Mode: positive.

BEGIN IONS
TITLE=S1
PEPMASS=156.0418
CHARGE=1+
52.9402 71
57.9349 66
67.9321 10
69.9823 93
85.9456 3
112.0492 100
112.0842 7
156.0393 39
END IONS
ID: Best ion formula, uncertain: C3H11NO4P+. Some main peaks are unassigned, so the spectrum may be mixed.

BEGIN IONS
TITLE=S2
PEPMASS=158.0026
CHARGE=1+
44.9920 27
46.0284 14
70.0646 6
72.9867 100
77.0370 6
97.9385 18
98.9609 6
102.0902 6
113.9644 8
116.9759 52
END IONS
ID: Reads as inorganic or metal-containing ion. Confidence 0.80.

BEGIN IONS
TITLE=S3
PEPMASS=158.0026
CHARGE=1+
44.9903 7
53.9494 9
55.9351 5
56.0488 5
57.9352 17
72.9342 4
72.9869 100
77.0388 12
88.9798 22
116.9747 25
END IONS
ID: Reads as inorganic or metal-containing ion. Confidence 0.80.

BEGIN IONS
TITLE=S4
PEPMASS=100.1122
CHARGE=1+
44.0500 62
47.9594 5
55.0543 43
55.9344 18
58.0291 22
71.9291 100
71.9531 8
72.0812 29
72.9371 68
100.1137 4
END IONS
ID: Ion C6H14N+, likely [M+H]+ of C6H13N; structure open. Some main peaks are unassigned, so the spectrum may be mixed.

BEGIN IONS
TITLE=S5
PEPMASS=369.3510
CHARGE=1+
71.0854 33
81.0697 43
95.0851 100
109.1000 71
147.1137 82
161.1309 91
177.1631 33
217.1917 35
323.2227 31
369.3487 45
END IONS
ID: The ion is C27H45+.

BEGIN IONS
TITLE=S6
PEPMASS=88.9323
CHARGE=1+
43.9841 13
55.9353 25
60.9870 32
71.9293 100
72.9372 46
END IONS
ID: Reads as inorganic or metal-containing ion. Confidence 0.80.

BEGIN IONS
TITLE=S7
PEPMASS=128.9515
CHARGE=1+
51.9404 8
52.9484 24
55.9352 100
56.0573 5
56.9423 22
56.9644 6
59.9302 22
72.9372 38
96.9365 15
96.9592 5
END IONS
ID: Reads as inorganic or metal-containing ion. Confidence 0.80.

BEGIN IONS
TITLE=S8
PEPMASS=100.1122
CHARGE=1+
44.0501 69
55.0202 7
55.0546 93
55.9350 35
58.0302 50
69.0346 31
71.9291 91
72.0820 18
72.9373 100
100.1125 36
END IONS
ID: Ion C6H14N+, likely [M+H]+ of C6H13N; structure open. Some main peaks are unassigned, so the spectrum may be mixed.

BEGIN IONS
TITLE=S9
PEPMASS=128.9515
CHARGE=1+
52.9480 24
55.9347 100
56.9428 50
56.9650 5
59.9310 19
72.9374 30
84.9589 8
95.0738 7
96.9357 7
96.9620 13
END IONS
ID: Reads as inorganic or metal-containing ion. Confidence 0.80.

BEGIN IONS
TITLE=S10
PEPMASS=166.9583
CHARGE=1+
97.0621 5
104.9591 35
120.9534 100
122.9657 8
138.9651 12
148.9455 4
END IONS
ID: Reads as inorganic or metal-containing ion. Confidence 0.80.

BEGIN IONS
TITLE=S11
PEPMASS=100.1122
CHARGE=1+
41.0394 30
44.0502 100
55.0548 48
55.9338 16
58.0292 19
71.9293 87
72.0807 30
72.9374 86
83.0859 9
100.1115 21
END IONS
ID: Ion C6H14N+, likely [M+H]+ of C6H13N; structure open.

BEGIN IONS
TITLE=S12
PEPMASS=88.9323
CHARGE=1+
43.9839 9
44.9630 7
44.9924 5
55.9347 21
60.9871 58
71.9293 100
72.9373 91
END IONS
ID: Reads as inorganic or metal-containing ion. Confidence 0.80.

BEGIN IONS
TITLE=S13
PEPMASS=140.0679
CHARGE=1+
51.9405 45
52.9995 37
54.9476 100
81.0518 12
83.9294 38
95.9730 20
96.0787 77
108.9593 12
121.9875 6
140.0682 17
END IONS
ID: Best ion formula, uncertain: C5H11NNaO2+. This spectrum alone may not be enough to confirm it. Some main peaks are unassigned, so the spectrum may be mixed.

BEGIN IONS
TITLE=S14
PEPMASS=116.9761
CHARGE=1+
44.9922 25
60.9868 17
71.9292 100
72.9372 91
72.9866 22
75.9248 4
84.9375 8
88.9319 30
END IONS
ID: Reads as inorganic or metal-containing ion. Confidence 0.80.

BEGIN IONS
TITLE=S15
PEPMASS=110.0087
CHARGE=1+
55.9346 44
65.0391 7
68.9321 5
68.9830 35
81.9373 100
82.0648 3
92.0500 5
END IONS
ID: Reads as inorganic or metal-containing ion. Confidence 0.80.

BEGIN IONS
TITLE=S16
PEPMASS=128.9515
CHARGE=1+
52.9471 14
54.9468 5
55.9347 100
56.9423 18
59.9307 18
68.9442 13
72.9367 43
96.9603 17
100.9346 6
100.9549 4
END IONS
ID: Reads as inorganic or metal-containing ion. Confidence 0.80.

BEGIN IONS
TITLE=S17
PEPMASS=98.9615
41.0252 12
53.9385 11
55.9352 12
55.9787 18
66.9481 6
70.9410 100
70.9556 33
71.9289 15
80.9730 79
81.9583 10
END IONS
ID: Reads as inorganic or metal-containing ion. Confidence 0.80.

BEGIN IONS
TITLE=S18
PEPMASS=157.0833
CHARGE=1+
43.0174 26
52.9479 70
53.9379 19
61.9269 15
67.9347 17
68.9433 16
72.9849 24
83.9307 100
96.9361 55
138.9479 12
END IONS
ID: Reads as inorganic or metal-containing ion. Confidence 0.80.

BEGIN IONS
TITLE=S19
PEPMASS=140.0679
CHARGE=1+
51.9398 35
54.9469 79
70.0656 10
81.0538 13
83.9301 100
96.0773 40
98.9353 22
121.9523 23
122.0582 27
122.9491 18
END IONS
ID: Best ion formula, uncertain: C5H11NNaO2+. This spectrum alone may not be enough to confirm it. Some main peaks are unassigned, so the spectrum may be mixed.

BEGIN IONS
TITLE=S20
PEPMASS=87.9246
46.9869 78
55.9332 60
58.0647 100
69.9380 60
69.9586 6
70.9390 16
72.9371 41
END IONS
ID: Reads as inorganic or metal-containing ion. Confidence 0.80.

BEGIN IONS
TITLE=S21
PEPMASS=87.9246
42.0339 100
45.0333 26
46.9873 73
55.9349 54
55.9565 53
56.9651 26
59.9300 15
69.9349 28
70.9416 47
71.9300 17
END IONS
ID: Reads as inorganic or metal-containing ion. Confidence 0.80.

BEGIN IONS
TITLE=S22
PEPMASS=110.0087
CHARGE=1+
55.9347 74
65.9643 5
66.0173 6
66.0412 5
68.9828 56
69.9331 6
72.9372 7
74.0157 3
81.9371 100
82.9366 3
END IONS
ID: Reads as inorganic or metal-containing ion. Confidence 0.80.

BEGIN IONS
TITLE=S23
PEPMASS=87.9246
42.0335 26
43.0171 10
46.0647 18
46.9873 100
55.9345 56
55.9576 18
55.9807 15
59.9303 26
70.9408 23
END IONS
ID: Reads as inorganic or metal-containing ion. Confidence 0.80.

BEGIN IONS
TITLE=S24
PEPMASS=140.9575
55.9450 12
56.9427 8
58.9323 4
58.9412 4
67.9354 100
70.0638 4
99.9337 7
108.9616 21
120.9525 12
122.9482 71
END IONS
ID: Reads as inorganic or metal-containing ion. Confidence 0.80.

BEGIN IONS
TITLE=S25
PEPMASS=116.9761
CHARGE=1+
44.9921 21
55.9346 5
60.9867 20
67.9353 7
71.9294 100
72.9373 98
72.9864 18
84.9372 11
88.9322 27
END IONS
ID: Reads as inorganic or metal-containing ion. Confidence 0.80.

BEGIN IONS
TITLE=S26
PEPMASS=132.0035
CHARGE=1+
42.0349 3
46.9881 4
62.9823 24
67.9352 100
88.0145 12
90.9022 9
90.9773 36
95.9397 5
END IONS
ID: Reads as inorganic or metal-containing ion. Confidence 0.80.

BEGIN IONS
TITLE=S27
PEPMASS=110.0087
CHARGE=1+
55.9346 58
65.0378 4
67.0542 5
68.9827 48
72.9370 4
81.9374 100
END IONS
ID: Reads as inorganic or metal-containing ion. Confidence 0.80.

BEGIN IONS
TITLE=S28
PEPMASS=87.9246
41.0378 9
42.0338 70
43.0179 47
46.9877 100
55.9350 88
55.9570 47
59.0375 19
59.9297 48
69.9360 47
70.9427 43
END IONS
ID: Reads as inorganic or metal-containing ion. Confidence 0.80.

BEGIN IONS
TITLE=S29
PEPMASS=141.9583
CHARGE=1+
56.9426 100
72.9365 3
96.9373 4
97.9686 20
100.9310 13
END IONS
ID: Reads as inorganic or metal-containing ion. Confidence 0.80.

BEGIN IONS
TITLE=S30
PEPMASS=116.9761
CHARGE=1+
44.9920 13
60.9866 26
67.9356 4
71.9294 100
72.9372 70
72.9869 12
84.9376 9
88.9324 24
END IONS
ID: Reads as inorganic or metal-containing ion. Confidence 0.80.

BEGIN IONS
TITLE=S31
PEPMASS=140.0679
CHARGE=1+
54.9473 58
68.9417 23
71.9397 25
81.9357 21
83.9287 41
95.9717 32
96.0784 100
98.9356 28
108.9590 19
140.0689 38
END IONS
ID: Precursor loses CO2 to 96.0784.

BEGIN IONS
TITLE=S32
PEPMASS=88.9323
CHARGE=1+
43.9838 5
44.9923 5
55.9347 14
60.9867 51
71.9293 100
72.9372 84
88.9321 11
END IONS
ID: Reads as inorganic or metal-containing ion. Confidence 0.80.

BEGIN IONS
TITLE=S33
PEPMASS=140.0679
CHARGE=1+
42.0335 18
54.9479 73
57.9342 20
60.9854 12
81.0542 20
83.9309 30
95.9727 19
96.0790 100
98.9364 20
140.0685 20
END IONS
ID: Precursor loses CO2 to 96.0790. Low-mass fragments fit 42.0335 C2H4N+.

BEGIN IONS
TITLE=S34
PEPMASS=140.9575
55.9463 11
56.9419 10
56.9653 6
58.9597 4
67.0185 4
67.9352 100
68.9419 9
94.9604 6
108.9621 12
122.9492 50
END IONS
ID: Reads as inorganic or metal-containing ion. Confidence 0.80.

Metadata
Sample origin: Homo sapiens
Instrument: 6545 Q-TOF LC/MS
Dataset: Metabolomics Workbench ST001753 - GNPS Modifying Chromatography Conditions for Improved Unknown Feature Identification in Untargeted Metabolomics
